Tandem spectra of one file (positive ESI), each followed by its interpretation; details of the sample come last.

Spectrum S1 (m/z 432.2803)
strong (>30%): 89.059 [C4H9O2+] 133.085 [C6H13O3+] 177.111 [C8H17O4+]
medium (5-30%): 255.064 415.254
weak (<5%): 85.027 87.043 [C4H7O2+] 90.063 134.090 137.059 [C8H9O2+] 143.079 177.054 199.101 221.138 [C10H21O5+] 254.111 256.102 258.110 294.173
Annotation: Likely Nonaethylene glycol, OCCOCCOCCOCCOCCOCCOCCOCCOCCO (C18H38O10, [M+NH4]+). (p = 0.85). RT 2.9 min.
Chance of each structure for C18H38O10 [M+NH4]+: Nonaethylene glycol, OCCOCCOCCOCCOCCOCCOCCOCCOCCO 0.85; something else 0.15

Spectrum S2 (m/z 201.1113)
strong (>30%): 91.054 [C7H7+] 95.085 [C7H11+] 100.075
medium (5-30%): 67.052 79.054 [C6H7+] 81.070 [C6H9+] 93.070 [C7H9+] 95.048 [C6H7O+] 101.058 105.043 105.069 [C8H9+ (loss of C2H8O4)] 109.101 [C8H13+ (loss of C2H4O4)] 119.085 [C9H11+ (loss of CH6O4)] 129.071 137.095 [C9H13O+ (loss of CH2O2 + H2O)] 138.098 147.079 [C10H11O+ (loss of 3 H2O)] 185.049
Annotation: Likely formula C10H16O4 ([M+H]+, ion C10H17O4+). (p = 0.86). RT 3.0 min.

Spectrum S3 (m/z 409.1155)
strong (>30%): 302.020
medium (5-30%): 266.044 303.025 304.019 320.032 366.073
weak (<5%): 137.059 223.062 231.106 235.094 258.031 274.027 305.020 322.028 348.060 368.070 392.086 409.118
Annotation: Tentative composition C19H22ClN2O6+. Some main peaks are unassigned, so the spectrum may be mixed. RT 3.0 min.

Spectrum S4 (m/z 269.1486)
strong (>30%): 84.044 [C4H6NO+] 85.029 [C4H5O2+] 95.085 [C7H11+] 116.105 121.064 [C8H9O+] 123.079 [C8H11O+] 130.049 [C5H8NO3+] 133.063 [C9H9O+] 148.075 [C9H10NO+] 159.079 [C11H11O+] 165.090 [C10H13O2+] 191.105 [C12H15O2+ (loss of CH6N2O2)]
medium (5-30%): 98.095 [C6H12N+] 105.068 [C8H9+] 131.085 [C10H11+] 135.043 [C8H7O2+] 145.064 [C10H9O+] 147.079 [C10H11O+]
Annotation: Tentative composition C13H21N2O4+. A better scan would help confirm this. (p = 0.81). RT 3.0 min.

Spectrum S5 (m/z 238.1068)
strong (>30%): 120.080 [C8H10N+ phenylalanine immonium]
medium (5-30%): 103.054 [C8H7+] 134.097 137.059 [C8H9O2+] 150.092
weak (<5%): 91.053 [C7H7+ benzyl/tropylium] 93.070 [C7H9+] 119.065 148.039 159.118 181.086
Annotation: Likely N-lactoyl-phenylalanine, CC(O)C(=O)NC(Cc1ccccc1)C(=O)O (C12H15NO4, [M+H]+). Likely class: Carboxylic acids and derivatives. (p = 0.89). RT 3.1 min.
Chance of each structure for C12H15NO4 [M+H]+: N-lactoyl-phenylalanine, CC(O)C(=O)NC(Cc1ccccc1)C(=O)O 0.89; something else 0.11

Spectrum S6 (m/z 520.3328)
strong (>30%): 89.059 [C4H9O2+] 133.085 [C6H13O3+] 177.111 [C8H17O4+] 268.191
medium (5-30%): 134.093 161.061 197.080 [C10H13O4+] 199.019 203.070 [C12H11O3+] 221.138 [C10H21O5+] 267.125 269.193 281.149 323.157 327.157 344.151 346.167 [C12H28NO10+] 503.306
Annotation: Composition C22H50NO12+; not identified further. (p = 0.98). RT 3.1 min.

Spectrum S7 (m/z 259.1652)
strong (>30%): 84.044 [C4H6NO+] 95.085 [C7H11+] 130.049 [C5H8NO3+]
medium (5-30%): 83.059 [C4H7N2+] 121.063 129.066 [C5H9N2O2+] 130.121 [C7H16NO+] 131.052 147.076 [C5H11N2O3+]
weak (<5%): 86.094 96.087 101.068 135.081 135.117 161.093 162.097 179.105 209.080
Annotation: [M+H]+ of C12H22N2O4; a weak lead is 4-methylhexanoylglutamine, CCC(C)CCC(=O)NC(CCC(N)=O)C(=O)O or something close to it. Likely class: Carboxylic acids and derivatives. (p = 0.52). RT 3.2 min.
Chance of each structure for C12H22N2O4 [M+H]+: Gln-C7:0, CCCCCCC(=O)NC(CCC(N)=O)C(=O)O 0.30; 4-methylhexanoylglutamine, CCC(C)CCC(=O)NC(CCC(N)=O)C(=O)O 0.14; CC(C)CCCC(=O)NC(CCC(N)=O)C(=O)O (in silico) 0.04; something else 0.52

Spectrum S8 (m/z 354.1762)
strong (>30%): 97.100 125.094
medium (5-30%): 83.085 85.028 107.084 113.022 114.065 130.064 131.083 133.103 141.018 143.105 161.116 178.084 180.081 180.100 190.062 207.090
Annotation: Low-mass fragments fit 141.018 C6H5O4+, 130.064 C9H8N+, 114.065 C4H8N3O+, 113.022 C5H5O3+, 107.084 C8H11+, 97.100 C7H13+, 85.028 C4H5O2+, 83.085 C6H11+. Formula candidates: C15H24N5O5+ (89% of fragment height). RT 3.2 min.

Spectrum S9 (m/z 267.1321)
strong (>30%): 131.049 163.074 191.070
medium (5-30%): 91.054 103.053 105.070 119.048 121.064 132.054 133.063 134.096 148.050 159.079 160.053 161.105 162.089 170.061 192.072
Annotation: Low-mass fragments fit 134.096 C9H12N+, 105.070 C8H9+, 103.053 C8H7+, 91.054 C7H7+. Formula candidates: C13H19N2O4+ (79% of fragment height). RT 3.3 min.

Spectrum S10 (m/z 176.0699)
strong (>30%): 130.064 [C9H8N+ indolylmethyl (quinolinium)]
medium (5-30%): 103.054 [C8H7+ (loss of C2H3NO2)] 131.069
weak (<5%): 104.058
Annotation: Likely Indole-3-acetic acid, O=C(O)Cc1c[nH]c2ccccc12 (C10H9NO2, [M+H]+). Likely class: Indoles and derivatives. (p = 0.71). RT 3.3 min.
Chance of each structure for C10H9NO2 [M+H]+: Indole-3-acetic acid, O=C(O)Cc1c[nH]c2ccccc12 0.71; something else 0.29

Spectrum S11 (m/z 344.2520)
strong (>30%): 86.096 [C5H12N+] 199.180 [C11H23N2O+]
medium (5-30%): 85.028 [C4H5O2+] 107.085 [C8H11+] 135.117 [C10H15+] 141.019 153.126 [C10H17O+] 200.183 227.173 231.168 [C11H23N2O3+]
weak (<5%): 87.098 93.069 95.085 [C7H11+] 121.064 121.100 144.102 153.090 342.228
Annotation: Likely formula C17H33N3O4 ([M+H]+, ion C17H34N3O4+). (p = 0.83). RT 3.5 min.

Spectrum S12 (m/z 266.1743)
strong (>30%): 103.054 [C8H7+] 129.069 [C10H9+] 149.058 [C9H9O2+] 163.075 [C10H11O2+] 165.054 [C9H9O3+] 189.091 266.175 [C15H24NO3+ (precursor)]
medium (5-30%): 105.068 116.107 [C6H14NO+] 128.062 [C10H8+•] 145.063 [C10H9O+] 147.080 [C10H11O+] 149.094 157.064 161.095 [C11H13O+] 166.055 203.106 [C13H15O2+ (loss of C2H9NO)] 207.101 [C12H15O3+ (loss of C3H9N)]
Annotation: Likely oxprenolol, C=CCOc1ccccc1OCC(O)CNC(C)C or a close isomer (C15H23NO3, [M+H]+). (p = 0.73). RT 3.5 min.
Chance of each structure for C15H23NO3 [M+H]+: oxprenolol, C=CCOc1ccccc1OCC(O)CNC(C)C 0.43; 4-Hydroxy-alprenolol, C=CCc1cc(O)ccc1OCC(O)CNC(C)C 0.12; something else 0.45

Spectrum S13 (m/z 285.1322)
strong (>30%): 85.028 [C4H5O2+] 165.054 [C9H9O3+]
medium (5-30%): 97.100 [C7H13+] 144.102 147.044 [C9H7O2+] 149.098 153.055 166.055 167.070 207.103 221.120 227.128 [C12H19O4+ (loss of C2H2O2)]
weak (<5%): 81.035 130.063 133.103 143.084 [C11H11+] 189.087 228.128
Annotation: Likely formula C14H20O6 ([M+H]+, ion C14H21O6+). A better scan would help confirm this. (p = 0.82). RT 3.5 min.
Chance of each structure for C14H20O6 [M+H]+: Cc1c(CCCC(C)O)oc(CCC(=O)O)c1C(=O)O 0.46; something else 0.54

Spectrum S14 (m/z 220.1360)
strong (>30%): 83.085 [C6H11+] 97.101 [C7H13+] 107.085 [C8H11+] 125.095 [C8H13O+ (loss of C2H9NOS)]
medium (5-30%): 69.069 [C5H9+] 73.029 [C3H5O2+] 79.055 81.069 [C6H9+] 82.073 83.049 [C5H7O+] 91.053 [C7H7+] 95.082 105.069 [C8H9+] 115.057 [C6H11S+] 143.106 [C8H15O2+ (loss of C2H7NS)] 203.110
weak (<5%): 61.010 [C2H5S+] 73.011 [C3H5S+]
Annotation: Tentative composition C10H22NO2S+. This spectrum alone may not be enough to confirm it. (p = 0.80). RT 3.5 min.

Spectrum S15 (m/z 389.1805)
strong (>30%): 107.084 [C8H11+] 133.100 [C10H13+] 135.116 [C10H15+] 149.132 [C11H17+]
medium (5-30%): 79.053 [C6H7+] 93.069 [C7H9+] 109.100 [C8H13+] 119.083 123.078 125.059 [C7H9O2+] 136.120 153.125 159.115 [C12H15+] 167.142 [C11H19O+] 175.147 [C13H19+] 177.126 [C12H17O+] 193.157 [C13H21O+] 195.136 [C12H19O2+]
Annotation: Tentative composition C18H29O9+. (p = 0.90). RT 3.6 min.

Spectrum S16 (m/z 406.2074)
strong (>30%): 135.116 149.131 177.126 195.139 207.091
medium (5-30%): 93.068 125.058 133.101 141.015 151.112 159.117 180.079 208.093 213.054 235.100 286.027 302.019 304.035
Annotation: Likely formula C18H28O9 ([M+NH4]+, ion C18H32NO9+). RT 3.6 min.

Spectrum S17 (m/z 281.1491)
strong (>30%): 134.096 [C9H12N+] 148.111 [C10H14N+]
medium (5-30%): 84.081 [C5H10N+] 85.027 [C4H5O2+] 93.071 119.087 120.081 130.049 [C5H8NO3+] 136.073 149.020 149.116 166.120 173.095 [C12H13O+] 175.125 176.109 211.142 [C11H19N2O2+ (loss of C3H2O2)] 222.115 253.155
Annotation: Likely formula C14H20N2O4 ([M+H]+, ion C14H21N2O4+). (p = 0.78). RT 3.6 min.
Chance of each structure for C14H20N2O4 [M+H]+: CC(=O)NC(CCCCn1c(C)ccc1C=O)C(=O)O (in silico) 0.17; something else 0.83

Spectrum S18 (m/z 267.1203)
strong (>30%): 151.074 [C9H11O2+]
medium (5-30%): 84.080 119.084 [C9H11+] 123.082 133.100 [C10H13+] 135.044 [C8H7O2+] 135.079 [C9H11O+] 145.065 152.078 157.103 161.094 167.068 [C9H11O3+] 191.070 193.130 207.094
weak (<5%): 163.051 177.092
Annotation: Likely formula C12H20O5 ([M+Na]+, ion C12H20NaO5+). This ion alone may not settle the call. (p = 0.86). RT 3.6 min.

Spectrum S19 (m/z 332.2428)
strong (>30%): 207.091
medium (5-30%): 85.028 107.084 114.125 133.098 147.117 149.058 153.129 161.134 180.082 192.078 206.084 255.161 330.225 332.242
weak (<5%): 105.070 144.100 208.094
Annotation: Tentative composition C17H34NO5+. A better scan would help confirm this. Some main peaks are unassigned, so the spectrum may be mixed. RT 3.7 min.

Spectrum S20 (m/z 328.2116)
strong (>30%): 85.028 [C4H5O2+] 125.095 [C8H13O+]
medium (5-30%): 81.070 [C6H9+] 83.050 119.085 [C9H11+] 126.099 131.049 144.101 [C7H14NO2+] 328.212 [C17H30NO5+ (precursor)]
weak (<5%): 79.052 107.084 109.099 121.100 [C9H13+] 131.086 [C10H11+] 137.059 [C8H9O2+] 143.085 159.118 187.114
Annotation: Tentative composition C17H30NO5+. (p = 0.66). RT 3.7 min.

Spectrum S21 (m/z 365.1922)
strong (>30%): 84.080 [C5H10N+] 123.080 [C8H11O+] 130.085 [C6H12NO2+] 171.084 [C9H15OS+] 219.085 [C10H19OS2+] 254.156 [C14H24NOS+]
medium (5-30%): 95.084 [C7H11+] 124.083 131.087 147.112 [C6H15N2O2+] 172.088 180.102 206.155 220.087 221.083 255.160 317.189 [C15H29N2O3S+ (loss of CH4S)] 365.194 [C16H33N2O3S2+ (precursor)]
Annotation: Likely formula C16H32N2O3S2 ([M+H]+, ion C16H33N2O3S2+). Likely class: Carboxylic acids and derivatives. (p = 0.76). RT 3.7 min.
Chance of each structure for C16H32N2O3S2 [M+H]+: CSCCC(CCCCC(=O)NCCCCC(N)C(=O)O)SC (in silico) 0.18; something else 0.82

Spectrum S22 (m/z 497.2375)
strong (>30%): 257.189 [C18H25O+] 285.184 [C19H25O2+]
medium (5-30%): 117.068 141.018 [C6H5O4+] 143.086 147.116 [C11H15+] 159.116 [C12H15+] 199.147 [C15H19+] 200.152 211.145 227.143 [C16H19O+] 229.196 239.178 [C18H23+] 245.153 [C16H21O2+] 258.192 286.188 303.197 304.198
Annotation: Likely formula C25H36O10 ([M+H]+, ion C25H37O10+). (p = 0.87). RT 3.8 min.

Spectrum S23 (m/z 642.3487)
strong (>30%): 337.252 [C24H33O+] 412.284 [C26H38NO3+]
medium (5-30%): 158.082 199.147 [C15H19+] 209.132 [C16H17+] 213.163 [C16H21+] 227.141 [C16H19O+] 319.242 338.256 413.289 414.290 430.297 431.300
weak (<5%): 295.204 320.246 333.059 [C16H13O8+] 355.266 448.305
Annotation: [M+H]+ of C32H51NO12; a weak lead is CC(CCC(=O)NCC(=O)O)C1CCC2C3C(O)CC4CC(OC5OC(C(=O)O)C(O)C(O)C5O)CCC4(C)C3CC(O)C12C or something close to it. (p = 0.52). RT 3.8 min.
Chance of each structure for C32H51NO12 [M+H]+: CC(CCC(=O)NCC(=O)O)C1CCC2C3C(O)CC4CC(OC5OC(C(=O)O)C(O)C(O)C5O)CCC4(C)C3CC(O)C12C 0.19; CC(CCC(=O)NCC(=O)O)C1CCC2C3CCC4CC(OC5OC(C(=O)O)C(O)C(O)C5O)CC(O)C4(C)C3CC(O)C12C 0.04; CC(CCC(=O)NCC(=O)O)C1CCC2C3C(O)CC4CC(O)CCC4(C)C3CC(OC3OC(C(=O)O)C(O)C(O)C3O)C12C (in silico) 0.03; something else 0.74

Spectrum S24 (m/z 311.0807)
strong (>30%): 85.028 [C4H5O2+] 108.043 [C6H6NO+] 156.011 [C6H6NO2S+] 156.076 [C6H10N3O2+] 167.106 [C10H15O2+]
medium (5-30%): 92.049 [C6H6N+] 93.068 121.101 [C9H13+] 125.058 [C7H9O2+] 144.101 149.095 [C10H13O+] 154.060 [C6H8N3O2+] 155.067 173.058 218.022 [C6H8N3O4S+ (loss of C6H7N)] 245.103 251.128 311.079 [C12H15N4O4S+ (precursor)]
Annotation: [M+H]+ of C12H14N4O4S; best candidate, uncertain: Sulfadimethoxine, COc1cc(NS(=O)(=O)c2ccc(N)cc2)nc(OC)n1. (p = 0.58). RT 3.8 min.
Chance of each structure for C12H14N4O4S [M+H]+: Sulfadimethoxine, COc1cc(NS(=O)(=O)c2ccc(N)cc2)nc(OC)n1 0.58; sulphamoprine, COc1cc(OC)nc(NS(=O)(=O)c2ccc(N)cc2)n1 0.15; Sulfadoxine, COc1ncnc(NS(=O)(=O)c2ccc(N)cc2)c1OC 0.10; something else 0.17

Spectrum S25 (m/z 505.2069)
strong (>30%): 329.174 [C20H25O4+]
medium (5-30%): 141.017 [C6H5O4+] 147.044 [C9H7O2+] 213.092 253.120 [C17H17O2+] 253.193 [C19H25+] 266.173 293.153 [C20H21O2+] 311.162 [C20H23O3+] 330.178 331.224
weak (<5%): 107.083 149.134 159.116 [C12H15+] 161.059 [C10H9O2+] 175.114 294.151 313.217
Annotation: Likely formula C26H32O10 ([M+H]+, ion C26H33O10+). (p = 0.89). RT 3.9 min.

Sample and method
Organism: Homo sapiens
MS platform: maXis
Sample: material: urine; treatment: storage in freezer for 3 months
Data set: Urine Storage Study 5.16.22
